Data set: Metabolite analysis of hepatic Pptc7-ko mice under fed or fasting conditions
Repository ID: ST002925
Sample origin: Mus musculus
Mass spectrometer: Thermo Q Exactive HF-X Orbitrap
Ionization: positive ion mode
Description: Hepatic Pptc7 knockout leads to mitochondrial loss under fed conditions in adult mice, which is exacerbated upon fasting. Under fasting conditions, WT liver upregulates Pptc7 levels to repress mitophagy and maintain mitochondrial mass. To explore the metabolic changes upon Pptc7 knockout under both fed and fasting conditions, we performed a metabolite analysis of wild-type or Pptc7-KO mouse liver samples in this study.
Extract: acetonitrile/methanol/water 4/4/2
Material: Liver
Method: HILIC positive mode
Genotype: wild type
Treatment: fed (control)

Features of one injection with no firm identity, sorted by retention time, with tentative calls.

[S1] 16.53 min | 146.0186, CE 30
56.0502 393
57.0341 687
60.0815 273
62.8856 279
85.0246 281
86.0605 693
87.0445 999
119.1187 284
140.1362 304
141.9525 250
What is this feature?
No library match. No confident formula.

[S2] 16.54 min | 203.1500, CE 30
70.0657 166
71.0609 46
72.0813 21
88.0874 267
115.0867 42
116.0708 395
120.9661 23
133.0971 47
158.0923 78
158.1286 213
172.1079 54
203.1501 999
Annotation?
[M+H]+ of C8H18N4O2; best candidate, uncertain: Symmetric dimethylarginine, CN=C(NC)NCCCC(N)C(=O)O. Likely class: Carboxylic acids and derivatives.
Assigned peaks: 203.1501: precursor; 172.1079: C7H14N3O2+ (CH5N lost); 158.1286: C7H16N3O+ (CH3NO lost); 158.0923: C6H12N3O2+ (C2H7N lost); 133.0971: C5H13N2O2+ (C3H6N2 lost); 116.0708: C5H10NO2+ (C3H9N3 lost); 115.0867: C5H11N2O+ (C3H8N2O lost); 88.0874: C3H10N3+; 72.0813: C4H10N+; 71.0609: C3H7N2+; 70.0657: C4H8N+
Candidates for C8H18N4O2 [M+H]+, with the chance of each: Symmetric dimethylarginine, CN=C(NC)NCCCC(N)C(=O)O (53%); N,N-dimethylarginine, [H]N=C(NCCCC(N)C(=O)O)N(C)C (12%); not listed (35%)

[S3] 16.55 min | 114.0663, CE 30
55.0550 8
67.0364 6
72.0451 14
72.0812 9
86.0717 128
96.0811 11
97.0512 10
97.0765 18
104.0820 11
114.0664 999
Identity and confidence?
Tentatively Creatinine, CN1CC(=O)NC1=N or a related isomer (C4H7N3O, [M+H]+). Likely class: Carboxylic acids and derivatives.
Assigned peaks: 114.0664: precursor; 86.0717: C3H8N3+ (CO lost); 72.0451: C3H6NO+ (CH2N2 lost)
Candidates, with the chance of each: Creatinine, CN1CC(=O)NC1=N as [M+H]+ (38%); Creatine, CN(CC(=O)O)C(=N)N as [M+H-H2O]+ (7%); not listed (55%)

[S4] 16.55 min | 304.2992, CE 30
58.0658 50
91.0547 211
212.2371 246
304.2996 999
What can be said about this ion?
Tentatively Benzododecinium, CCCCCCCCCCCC[N+](C)(C)Cc1ccccc1 or a related isomer (C21H38N, [M]+).
Assigned peaks: 304.2996: precursor; 212.2371: C14H30N+ (C7H8 lost); 91.0547: C7H7+; 58.0658: C3H8N+
Candidates for C21H38N [M]+, with the chance of each: Benzododecinium, CCCCCCCCCCCC[N+](C)(C)Cc1ccccc1 (53%); not listed (47%)

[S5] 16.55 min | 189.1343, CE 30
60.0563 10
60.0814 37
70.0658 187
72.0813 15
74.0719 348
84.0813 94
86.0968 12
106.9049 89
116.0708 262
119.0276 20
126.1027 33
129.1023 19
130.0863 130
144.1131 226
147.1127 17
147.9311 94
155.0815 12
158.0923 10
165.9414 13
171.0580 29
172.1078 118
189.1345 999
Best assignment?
Likely Targinine, CNC(=N)NCCCC(N)C(=O)O (C7H16N4O2, [M+H]+). Likely class: Carboxylic acids and derivatives.
Assigned peaks: 189.1345: precursor; 172.1078: C7H14N3O2+ (NH3 lost); 147.1127: C6H15N2O2+ (CH2N2 lost); 144.1131: C6H14N3O+ (CH3NO lost); 130.0863: C6H12NO2+ (CH5N3 lost); 129.1023: C6H13N2O+ (CH4N2O lost); 126.1027: C6H12N3+ (CH5NO2 lost); 116.0708: C5H10NO2+ (piece *CCCC(N)C(=O)O); 84.0813: C5H10N+; 72.0813: C4H10N+; 70.0658: C4H8N+; 60.0814: C3H10N+
Candidates for C7H16N4O2 [M+H]+, with the chance of each: Targinine, CNC(=N)NCCCC(N)C(=O)O (77%); not listed (23%)

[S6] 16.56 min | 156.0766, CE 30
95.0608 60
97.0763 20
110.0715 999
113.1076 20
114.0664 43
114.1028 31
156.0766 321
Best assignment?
Likely histidine, NC(Cc1c[nH]cn1)C(=O)O (C6H9N3O2, [M+H]+).
Assigned peaks: 156.0766: precursor; 114.0664: C4H8N3O+ (C2H2O lost); 110.0715: C5H8N3+ histidine immonium; 95.0608: C5H7N2+ (CH3NO2 lost)
Candidates for C6H9N3O2 [M+H]+, with the chance of each: histidine, NC(Cc1c[nH]cn1)C(=O)O (89%); not listed (11%)

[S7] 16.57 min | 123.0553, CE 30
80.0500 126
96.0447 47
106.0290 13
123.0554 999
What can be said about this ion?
Likely Nicotinamide, NC(=O)c1cccnc1 (C6H6N2O, [M+H]+). Likely class: Pyridines and derivatives.
Assigned peaks: 123.0554: precursor; 106.0290: C6H4NO+ (NH3 lost); 96.0447: C5H6NO+ (HCN lost); 80.0500: C5H6N+ (HNCO lost)
Candidates for C6H6N2O [M+H]+, with the chance of each: Nicotinamide, NC(=O)c1cccnc1 (73%); not listed (27%)

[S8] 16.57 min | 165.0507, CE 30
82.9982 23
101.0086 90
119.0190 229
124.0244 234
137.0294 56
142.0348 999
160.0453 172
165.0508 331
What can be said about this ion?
Probably not a sample metabolite as such: magnesium adduct ion, MgC6H9N2O2+.
